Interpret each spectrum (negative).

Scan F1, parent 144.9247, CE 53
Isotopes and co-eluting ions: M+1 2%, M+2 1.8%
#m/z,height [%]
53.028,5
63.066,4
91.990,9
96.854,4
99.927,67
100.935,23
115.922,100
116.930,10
Reads as inorganic or metal-containing ion. Estimated probability 0.80. RT = 32 s

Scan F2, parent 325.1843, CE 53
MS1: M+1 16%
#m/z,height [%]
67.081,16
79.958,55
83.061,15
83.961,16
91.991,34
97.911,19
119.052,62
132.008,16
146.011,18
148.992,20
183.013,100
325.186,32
C18H29O3S-; most likely C18H30O3S as [M-H]-. No structure assigned. A better scan would help confirm this. Estimated probability 0.92. RT = 32 s.
Chance of each structure for C18H30O3S [M-H]-: 12% 4-dodecan-3-ylbenzenesulfonic acid, CCCCCCCCCC(CC)c1ccc(S(=O)(=O)O)cc1; 5% 2-dodecan-3-ylbenzenesulfonic acid, CCCCCCCCCC(CC)c1ccccc1S(=O)(=O)O; 4% 4-dodecan-2-ylbenzenesulfonic acid, CCCCCCCCCCC(C)c1ccc(S(=O)(=O)O)cc1; 79% other
Fragment ions: 183.013 C8H7O3S-; 325.186 C18H29O3S- precursor

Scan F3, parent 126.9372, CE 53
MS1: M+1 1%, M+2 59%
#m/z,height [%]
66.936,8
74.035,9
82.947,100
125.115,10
Reads as inorganic or metal-containing ion. Estimated probability 0.65. RT = 34 s

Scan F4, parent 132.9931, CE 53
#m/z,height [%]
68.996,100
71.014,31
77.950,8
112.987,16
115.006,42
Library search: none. No confident formula. Fragments with one fitting formula: 71.014 C3H3O2-. The spectrum may be mixed. RT = 35 s

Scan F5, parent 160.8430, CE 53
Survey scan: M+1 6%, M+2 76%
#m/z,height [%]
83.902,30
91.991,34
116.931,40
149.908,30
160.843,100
Reads as inorganic or metal-containing ion. A better scan would help confirm this. Estimated probability 0.78. RT = 38 s

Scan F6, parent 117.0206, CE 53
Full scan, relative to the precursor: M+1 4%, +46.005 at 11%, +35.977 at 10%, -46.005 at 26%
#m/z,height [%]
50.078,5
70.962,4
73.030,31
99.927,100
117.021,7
Reads as inorganic or metal-containing ion. A better scan would help confirm this. Estimated probability 0.78. RT = 41 s

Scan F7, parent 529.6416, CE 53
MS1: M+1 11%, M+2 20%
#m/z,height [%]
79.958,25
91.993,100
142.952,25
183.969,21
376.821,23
Reads as inorganic or metal-containing ion. Estimated probability 0.65. RT = 41 s

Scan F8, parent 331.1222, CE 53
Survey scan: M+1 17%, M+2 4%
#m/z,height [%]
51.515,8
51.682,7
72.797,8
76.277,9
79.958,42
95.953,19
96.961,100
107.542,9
C15H23O6S-; most likely C15H24O6S as [M-H]-. No structure assigned. Estimated probability 0.95. RT = 44 s.
Fragment ions: 96.961 HO4S-

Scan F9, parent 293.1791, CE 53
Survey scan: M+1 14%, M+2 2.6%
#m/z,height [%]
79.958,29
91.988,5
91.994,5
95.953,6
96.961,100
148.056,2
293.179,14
Tentatively Myristyl sulfate, CCCCCCCCCCCCCCOS(=O)(=O)O or a related isomer (C14H30O4S, [M-H]-). Likely class: Organic sulfuric acids and derivatives. A better scan would help confirm this. Estimated probability 0.62. RT = 48 s.
Chance of each structure for C14H30O4S [M-H]-: 42% Myristyl sulfate, CCCCCCCCCCCCCCOS(=O)(=O)O; 13% sodium-tetradecyl-sulfate, CCCCC(CC)CCC(CC(C)C)OS(=O)(=O)O; 6% 7-methyltridecyl hydrogen sulfate, CCCCCCC(C)CCCCCCOS(=O)(=O)O; 4% 5-methyltridecyl hydrogen sulfate, CCCCCCCCC(C)CCCCOS(=O)(=O)O; 4% 6-methyltridecyl hydrogen sulfate, CCCCCCCC(C)CCCCCOS(=O)(=O)O; 31% other
Fragment ions: 96.961 HO4S-; 293.179 C14H29O4S- precursor

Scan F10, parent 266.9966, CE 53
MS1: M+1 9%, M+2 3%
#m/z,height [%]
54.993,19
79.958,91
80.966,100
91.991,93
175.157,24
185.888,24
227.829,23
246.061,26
Reads as inorganic or metal-containing ion. A better scan would help confirm this. Estimated probability 0.78. RT = 48 s

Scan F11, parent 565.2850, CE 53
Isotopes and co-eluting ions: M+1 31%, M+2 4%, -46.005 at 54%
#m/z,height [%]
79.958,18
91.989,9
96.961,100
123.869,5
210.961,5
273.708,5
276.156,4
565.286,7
Best ion formula, uncertain: C30H45O8S-. Estimated probability 0.59. RT = 48 s.
Fragment ions: 96.961 HO4S-; 565.286 C30H45O8S- precursor

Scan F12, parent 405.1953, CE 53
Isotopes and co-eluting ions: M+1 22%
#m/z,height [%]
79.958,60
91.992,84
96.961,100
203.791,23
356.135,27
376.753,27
Best ion formula, uncertain: C19H33O7S-. A better scan would help confirm this. RT = 48 s

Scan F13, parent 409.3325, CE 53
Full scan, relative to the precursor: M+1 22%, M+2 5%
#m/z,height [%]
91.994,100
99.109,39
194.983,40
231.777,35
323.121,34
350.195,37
Best ion formula, uncertain: C25H45O4-. A better scan would help confirm this. Much of the strong signal is not assigned to this ion. RT = 48 s

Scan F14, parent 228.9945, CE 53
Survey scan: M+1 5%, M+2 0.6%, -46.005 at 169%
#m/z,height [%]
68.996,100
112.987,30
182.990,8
Best ion formula, uncertain: C4H3F6O4-. Estimated probability 0.84. RT = 51 s.
Fragment ions: 68.996 CF3-; 182.990 C3HF6O2- loss of CH2O2

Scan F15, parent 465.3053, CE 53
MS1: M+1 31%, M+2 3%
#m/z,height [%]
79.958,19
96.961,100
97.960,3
Likely cholesterol sulfate, CC(C)CCCC(C)C1CCC2C3CC=C4CC(OS(=O)(=O)O)CCC4(C)C3CCC12C or a close isomer (C27H46O4S, [M-H]-). A better scan would help confirm this. Estimated probability 0.79. RT = 51 s.
Chance of each structure for C27H46O4S [M-H]-: 46% cholesterol sulfate, CC(C)CCCC(C)C1CCC2C3CC=C4CC(OS(=O)(=O)O)CCC4(C)C3CCC12C; 54% other
Fragment ions: 96.961 HO4S-

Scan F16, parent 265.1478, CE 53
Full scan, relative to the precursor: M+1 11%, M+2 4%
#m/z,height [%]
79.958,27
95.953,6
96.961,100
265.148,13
Reads as inorganic or metal-containing ion. A better scan would help confirm this. Estimated probability 0.78. RT = 51 s

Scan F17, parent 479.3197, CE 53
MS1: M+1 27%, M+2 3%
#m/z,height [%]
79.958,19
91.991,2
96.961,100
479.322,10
C28H47O4S-; most likely C28H48O4S as [M-H]-. No structure assigned. Likely class: Steroids and steroid derivatives. Estimated probability 0.90. RT = 51 s.
Fragment ions: 96.961 HO4S-; 479.322 C28H47O4S- precursor

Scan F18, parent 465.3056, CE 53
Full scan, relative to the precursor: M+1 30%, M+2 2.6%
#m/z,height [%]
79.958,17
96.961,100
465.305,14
Likely cholesterol sulfate, CC(C)CCCC(C)C1CCC2C3CC=C4CC(OS(=O)(=O)O)CCC4(C)C3CCC12C or a close isomer (C27H46O4S, [M-H]-). Likely class: Steroids and steroid derivatives. A better scan would help confirm this. Estimated probability 0.76. RT = 54 s.
Chance of each structure for C27H46O4S [M-H]-: 38% cholesterol sulfate, CC(C)CCCC(C)C1CCC2C3CC=C4CC(OS(=O)(=O)O)CCC4(C)C3CCC12C; 11% 5a-cholest-7-en-3b-ol sulfate, CC(C)CCCC(C)C1CCC2C3=CCC4CC(OS(=O)(=O)O)CCC4(C)C3CCC21C; 51% other
Fragment ions: 96.961 HO4S-; 465.305 C27H45O4S- precursor

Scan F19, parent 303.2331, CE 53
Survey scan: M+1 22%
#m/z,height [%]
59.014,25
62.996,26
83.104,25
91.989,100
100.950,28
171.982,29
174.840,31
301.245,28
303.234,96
Best ion formula, uncertain: C20H31O2-. A better scan would help confirm this. RT = 54 s

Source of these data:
MS platform: Thermo Q Exactive Orbitrap
Run type: pooled QC
Sample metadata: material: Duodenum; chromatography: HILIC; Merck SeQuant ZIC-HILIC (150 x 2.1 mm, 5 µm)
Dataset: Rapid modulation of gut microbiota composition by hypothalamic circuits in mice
